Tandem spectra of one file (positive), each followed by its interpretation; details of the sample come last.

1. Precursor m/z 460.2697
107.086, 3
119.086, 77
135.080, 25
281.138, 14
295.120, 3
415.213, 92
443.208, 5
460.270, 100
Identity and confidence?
Ion formula probably C26H38NO6+. (p = 0.59). RT 39 s.
Assigned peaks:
- 460.270: precursor
- 415.213: C24H31O6+ loss of C2H7N
- 281.138: C15H21O5+
- 135.080: C9H11O+
- 119.086: C9H11+

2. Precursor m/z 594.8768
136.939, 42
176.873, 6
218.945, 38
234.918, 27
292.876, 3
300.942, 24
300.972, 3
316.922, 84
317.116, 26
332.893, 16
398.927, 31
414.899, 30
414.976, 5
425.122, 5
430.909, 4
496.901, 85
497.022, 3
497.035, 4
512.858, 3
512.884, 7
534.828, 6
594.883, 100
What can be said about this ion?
Likely inorganic or metal-containing ion. (p = 0.80). RT 29 s.

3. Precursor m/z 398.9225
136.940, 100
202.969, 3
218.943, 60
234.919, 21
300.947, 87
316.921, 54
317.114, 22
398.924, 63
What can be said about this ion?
Likely inorganic or metal-containing ion. (p = 0.80). RT 28 s.

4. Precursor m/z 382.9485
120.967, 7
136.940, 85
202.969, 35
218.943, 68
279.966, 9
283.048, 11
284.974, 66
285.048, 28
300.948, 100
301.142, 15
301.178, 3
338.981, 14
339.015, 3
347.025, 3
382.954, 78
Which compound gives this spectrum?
Likely inorganic or metal-containing ion. (p = 0.80). RT 28 s.

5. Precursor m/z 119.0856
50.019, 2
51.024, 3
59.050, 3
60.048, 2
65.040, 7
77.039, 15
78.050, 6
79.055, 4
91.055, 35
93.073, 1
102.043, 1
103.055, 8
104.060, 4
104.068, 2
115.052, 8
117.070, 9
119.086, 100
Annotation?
Ion formula probably C9H11+. Possibly formed in the source. (p = 0.76). RT 37 s.
Assigned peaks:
- 119.086: precursor
- 91.055: C7H7+ loss of C2H4
- 77.039: C6H5+ loss of C3H6

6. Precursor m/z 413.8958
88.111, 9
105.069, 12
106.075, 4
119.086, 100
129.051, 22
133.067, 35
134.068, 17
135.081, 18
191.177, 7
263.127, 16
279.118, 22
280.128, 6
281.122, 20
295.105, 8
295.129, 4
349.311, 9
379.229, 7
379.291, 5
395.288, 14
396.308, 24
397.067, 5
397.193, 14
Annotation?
By mass alone: 135.081 C9H11O+, 119.086 C9H11+, 105.069 C8H9+, 88.111 C5H14N+. No confident formula. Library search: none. RT 41 s.

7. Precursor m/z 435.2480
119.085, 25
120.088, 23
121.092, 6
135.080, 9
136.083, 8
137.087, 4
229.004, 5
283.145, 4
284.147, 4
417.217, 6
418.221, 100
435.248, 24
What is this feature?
Losses from the precursor: NH3 to 418.221. By mass alone: 119.085 C9H11+. No confident formula. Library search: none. RT 39 s.

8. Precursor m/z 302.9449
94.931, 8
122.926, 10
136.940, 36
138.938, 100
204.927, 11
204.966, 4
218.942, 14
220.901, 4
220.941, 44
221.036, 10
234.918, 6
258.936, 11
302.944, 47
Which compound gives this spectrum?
Likely inorganic or metal-containing ion. (p = 0.80). RT 28 s.

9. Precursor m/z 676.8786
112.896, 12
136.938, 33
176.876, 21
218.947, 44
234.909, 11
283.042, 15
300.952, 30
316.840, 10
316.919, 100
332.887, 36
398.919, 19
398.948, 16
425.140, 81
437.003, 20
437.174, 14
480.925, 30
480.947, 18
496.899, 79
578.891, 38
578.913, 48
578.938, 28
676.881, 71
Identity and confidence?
Likely inorganic or metal-containing ion. (p = 0.65). RT 29 s.

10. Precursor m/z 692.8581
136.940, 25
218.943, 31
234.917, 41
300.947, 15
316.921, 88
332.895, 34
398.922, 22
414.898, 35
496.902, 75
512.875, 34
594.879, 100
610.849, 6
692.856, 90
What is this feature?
Likely inorganic or metal-containing ion. (p = 0.80). RT 26 s.

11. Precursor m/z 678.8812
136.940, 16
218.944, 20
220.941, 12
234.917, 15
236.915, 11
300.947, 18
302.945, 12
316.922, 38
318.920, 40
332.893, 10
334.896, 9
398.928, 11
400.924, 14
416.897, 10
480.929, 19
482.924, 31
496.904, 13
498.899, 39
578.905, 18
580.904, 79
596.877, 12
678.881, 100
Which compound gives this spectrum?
Likely inorganic or metal-containing ion. (p = 0.80). RT 26 s.

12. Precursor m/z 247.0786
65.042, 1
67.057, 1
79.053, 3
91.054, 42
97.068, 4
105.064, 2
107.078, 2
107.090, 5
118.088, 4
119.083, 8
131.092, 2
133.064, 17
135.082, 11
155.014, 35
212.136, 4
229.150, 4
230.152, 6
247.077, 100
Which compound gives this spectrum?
Ion formula probably C14H15O2S+. RT 38 s.

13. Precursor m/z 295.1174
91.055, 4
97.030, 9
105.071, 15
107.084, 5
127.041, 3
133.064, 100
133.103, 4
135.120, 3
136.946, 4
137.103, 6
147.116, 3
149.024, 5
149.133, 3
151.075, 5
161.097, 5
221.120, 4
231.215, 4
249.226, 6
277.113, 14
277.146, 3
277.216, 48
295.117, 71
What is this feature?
Ion formula probably C15H19O6+. This spectrum alone may not be enough to confirm it. (p = 0.63). RT 38 s.
Assigned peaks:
- 295.117: precursor
- 161.097: C11H13O+
- 151.075: C9H11O2+
- 149.024: C8H5O3+
- 133.064: C9H9O+
Possible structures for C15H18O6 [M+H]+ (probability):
- COc1cc(O)c2c(c1)C1CC(O)C(O)CC1(C)OC2=O 0.16
- something else 0.84

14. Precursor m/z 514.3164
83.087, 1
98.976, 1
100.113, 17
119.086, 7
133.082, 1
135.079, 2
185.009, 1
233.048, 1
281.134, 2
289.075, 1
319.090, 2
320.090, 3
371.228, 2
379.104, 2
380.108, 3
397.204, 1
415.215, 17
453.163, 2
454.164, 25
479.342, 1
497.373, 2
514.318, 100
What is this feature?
By mass alone: 119.086 C9H11+, 100.113 C6H14N+. No confident formula. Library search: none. RT 46 s.

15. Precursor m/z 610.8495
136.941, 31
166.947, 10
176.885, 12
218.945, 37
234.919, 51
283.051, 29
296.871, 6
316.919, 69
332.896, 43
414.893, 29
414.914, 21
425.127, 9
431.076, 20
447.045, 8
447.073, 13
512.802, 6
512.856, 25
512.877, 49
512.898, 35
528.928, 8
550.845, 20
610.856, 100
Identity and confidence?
Likely inorganic or metal-containing ion. (p = 0.65). RT 29 s.

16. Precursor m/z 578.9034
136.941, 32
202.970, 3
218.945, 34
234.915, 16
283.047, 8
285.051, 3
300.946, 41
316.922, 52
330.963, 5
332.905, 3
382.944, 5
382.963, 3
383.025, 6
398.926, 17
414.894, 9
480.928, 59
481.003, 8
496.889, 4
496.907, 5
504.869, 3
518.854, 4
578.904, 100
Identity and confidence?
Likely inorganic or metal-containing ion. (p = 0.80). RT 29 s.

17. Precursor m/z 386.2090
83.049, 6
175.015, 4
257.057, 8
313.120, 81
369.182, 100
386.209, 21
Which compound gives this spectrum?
Ion formula probably C19H33NO5P+. (p = 0.57). RT 48 s.
Assigned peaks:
- 386.209: precursor
- 369.182: C19H30O5P+ loss of NH3
- 313.120: C15H22O5P+ loss of C4H11N
- 257.057: C11H14O5P+
- 175.015: C6H8O4P+
- 83.049: C5H7O+

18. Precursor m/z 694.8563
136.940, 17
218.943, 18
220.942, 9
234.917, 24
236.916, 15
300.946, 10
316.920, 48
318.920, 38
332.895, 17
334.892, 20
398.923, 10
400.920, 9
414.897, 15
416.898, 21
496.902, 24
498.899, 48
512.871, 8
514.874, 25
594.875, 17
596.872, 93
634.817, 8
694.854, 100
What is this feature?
Likely inorganic or metal-containing ion. (p = 0.80). RT 26 s.

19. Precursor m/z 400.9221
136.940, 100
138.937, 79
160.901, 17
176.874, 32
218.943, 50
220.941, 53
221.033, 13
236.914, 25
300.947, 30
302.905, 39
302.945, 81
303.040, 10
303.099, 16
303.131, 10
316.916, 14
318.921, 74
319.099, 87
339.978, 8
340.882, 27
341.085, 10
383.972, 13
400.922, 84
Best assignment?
Likely inorganic or metal-containing ion. (p = 0.80). RT 28 s.

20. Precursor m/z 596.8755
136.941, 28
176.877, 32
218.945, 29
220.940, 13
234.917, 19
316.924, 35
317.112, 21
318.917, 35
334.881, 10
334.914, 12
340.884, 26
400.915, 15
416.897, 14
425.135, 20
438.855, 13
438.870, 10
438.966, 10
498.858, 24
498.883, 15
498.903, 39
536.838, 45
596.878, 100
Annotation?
Likely inorganic or metal-containing ion. A better scan would help confirm this. (p = 0.78). RT 29 s.

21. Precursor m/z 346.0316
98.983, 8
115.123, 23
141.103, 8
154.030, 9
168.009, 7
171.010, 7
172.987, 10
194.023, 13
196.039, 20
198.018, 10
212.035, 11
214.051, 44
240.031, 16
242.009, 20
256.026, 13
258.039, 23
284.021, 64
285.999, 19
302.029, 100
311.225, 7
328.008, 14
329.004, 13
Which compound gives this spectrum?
Losses from the precursor: NH3 to 329.004. By mass alone: 141.103 C7H13N2O+, 115.123 C6H15N2+. No confident formula. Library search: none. RT 33 s.

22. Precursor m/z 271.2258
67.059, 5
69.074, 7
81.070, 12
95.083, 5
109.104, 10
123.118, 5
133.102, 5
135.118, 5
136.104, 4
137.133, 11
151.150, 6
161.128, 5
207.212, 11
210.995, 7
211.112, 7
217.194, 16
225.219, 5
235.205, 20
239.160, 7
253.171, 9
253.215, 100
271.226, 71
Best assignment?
Losses from the precursor: H2O to 253.215, 2 H2O to 235.205, 3 H2O to 217.194. By mass alone: 137.133 C10H17+, 81.070 C6H9+. No confident formula. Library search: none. RT 43 s.

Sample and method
Run type: pooled QC
Study: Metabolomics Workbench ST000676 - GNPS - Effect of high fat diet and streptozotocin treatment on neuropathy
